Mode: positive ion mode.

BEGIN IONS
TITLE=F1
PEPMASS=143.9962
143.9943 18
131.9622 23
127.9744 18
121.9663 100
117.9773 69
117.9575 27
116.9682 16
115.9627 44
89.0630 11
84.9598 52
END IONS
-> Reads as inorganic or metal-containing ion. Elutes at 884 s.

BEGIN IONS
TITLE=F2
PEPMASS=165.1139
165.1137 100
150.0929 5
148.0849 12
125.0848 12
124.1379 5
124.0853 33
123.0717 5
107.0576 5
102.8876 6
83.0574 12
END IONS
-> Ion formula C8H13N4+; adduct and structure open. A better scan would help confirm this. Elutes at 878 s.

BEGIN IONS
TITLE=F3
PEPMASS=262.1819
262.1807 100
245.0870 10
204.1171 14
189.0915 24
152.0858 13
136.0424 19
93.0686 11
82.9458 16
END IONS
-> Best ion formula, uncertain: C16H24NO2+. A better scan would help confirm this. Elutes at 866 s.

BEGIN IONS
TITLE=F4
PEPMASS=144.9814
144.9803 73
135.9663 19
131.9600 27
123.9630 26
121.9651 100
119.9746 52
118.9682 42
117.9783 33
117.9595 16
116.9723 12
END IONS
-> Reads as inorganic or metal-containing ion. Elutes at 883 s.

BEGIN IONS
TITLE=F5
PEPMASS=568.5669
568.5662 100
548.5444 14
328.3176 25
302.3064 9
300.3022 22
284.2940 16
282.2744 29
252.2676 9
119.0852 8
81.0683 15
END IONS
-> Best ion formula, uncertain: C36H74NO3+. Elutes at 864 s.

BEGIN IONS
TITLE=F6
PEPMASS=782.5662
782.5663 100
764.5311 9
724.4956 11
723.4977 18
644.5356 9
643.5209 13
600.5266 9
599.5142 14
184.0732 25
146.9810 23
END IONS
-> Best ion formula, uncertain: C42H82NNaO8P+. Elutes at 865 s.
Fragment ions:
782.5663 precursor
723.4977 C39H73NaO8P+
146.9810 C2H5NaO4P+

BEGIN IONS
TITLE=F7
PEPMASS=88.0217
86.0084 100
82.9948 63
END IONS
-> Best ion formula, uncertain: C3H6NS+. A better scan would help confirm this. Elutes at 884 s.

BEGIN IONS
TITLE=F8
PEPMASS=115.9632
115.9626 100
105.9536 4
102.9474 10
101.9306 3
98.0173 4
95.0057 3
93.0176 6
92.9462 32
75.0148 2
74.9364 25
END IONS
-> Reads as inorganic or metal-containing ion. A better scan would help confirm this. Elutes at 884 s.

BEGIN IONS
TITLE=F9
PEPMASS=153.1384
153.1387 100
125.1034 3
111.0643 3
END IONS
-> Best ion formula, uncertain: C9H17N2+. A better scan would help confirm this. Elutes at 878 s.

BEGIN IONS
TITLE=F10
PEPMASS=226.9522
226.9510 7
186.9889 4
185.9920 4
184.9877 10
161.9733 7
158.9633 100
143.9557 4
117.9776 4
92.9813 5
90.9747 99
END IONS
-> Reads as inorganic or metal-containing ion. Elutes at 879 s.

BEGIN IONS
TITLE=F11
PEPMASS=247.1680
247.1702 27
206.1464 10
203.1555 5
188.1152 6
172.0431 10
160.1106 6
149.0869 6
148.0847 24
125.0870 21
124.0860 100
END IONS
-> Best ion formula, uncertain: C12H19N6+. A better scan would help confirm this. Elutes at 876 s.
Fragment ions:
124.0860 C6H10N3+

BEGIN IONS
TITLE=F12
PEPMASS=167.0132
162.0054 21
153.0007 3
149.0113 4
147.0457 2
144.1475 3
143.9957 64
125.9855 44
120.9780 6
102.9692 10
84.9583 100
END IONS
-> Reads as inorganic or metal-containing ion. Elutes at 888 s.

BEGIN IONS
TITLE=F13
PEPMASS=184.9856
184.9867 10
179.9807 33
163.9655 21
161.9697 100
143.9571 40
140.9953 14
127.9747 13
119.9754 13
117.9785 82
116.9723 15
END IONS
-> Reads as inorganic or metal-containing ion. Elutes at 883 s.

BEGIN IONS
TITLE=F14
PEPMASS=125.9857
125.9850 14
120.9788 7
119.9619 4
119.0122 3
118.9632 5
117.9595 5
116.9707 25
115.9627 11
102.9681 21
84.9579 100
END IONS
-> Reads as inorganic or metal-containing ion. Elutes at 885 s.

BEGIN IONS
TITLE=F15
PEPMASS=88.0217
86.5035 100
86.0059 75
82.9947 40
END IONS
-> Ion formula C3H6NS+; adduct and structure open. Elutes at 887 s.

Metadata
Organism: Mus musculus
Instrument: maXis
Preparation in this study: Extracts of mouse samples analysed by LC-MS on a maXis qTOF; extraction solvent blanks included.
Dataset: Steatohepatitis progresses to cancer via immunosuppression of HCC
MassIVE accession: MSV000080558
